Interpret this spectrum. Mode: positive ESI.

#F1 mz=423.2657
70.0645 [1000][C4H8N+]  71.0686 [62]  72.0804 [170][C4H10N+]  83.0595 [59][C4H7N2+]  84.0439 [145][C4H6NO+]  84.0799 [81][C5H10N+]  86.0961 [293][C5H12N+]  87.1000 [61]
91.0550 [44][C7H7+]  107.0610 [96][C6H7N2+]  110.0706 [388]  111.0738 [49]  116.0705 [472][C5H10NO2+]  120.0806 [70][C8H10N+]  130.0513 [51]  379.2436 [54]
Tentative composition C26H35N2O3+. This scan alone may not settle the call. Estimated probability 0.73. RT = 9.5 min

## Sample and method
Species: Pseudomonas aeruginosa
Instrument: timsTOF Pro
Preparation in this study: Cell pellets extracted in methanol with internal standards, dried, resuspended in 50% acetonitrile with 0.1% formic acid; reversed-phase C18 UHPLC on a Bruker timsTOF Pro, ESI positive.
Strain: isolate ESP067
Time: grown to OD600 about 2
Method: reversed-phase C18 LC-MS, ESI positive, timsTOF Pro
Material: bacterial cell pellet
Extract: methanol
Medium: LB medium
Dataset: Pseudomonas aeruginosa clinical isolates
Keywords: Pseudomonas aeruginosa
MassIVE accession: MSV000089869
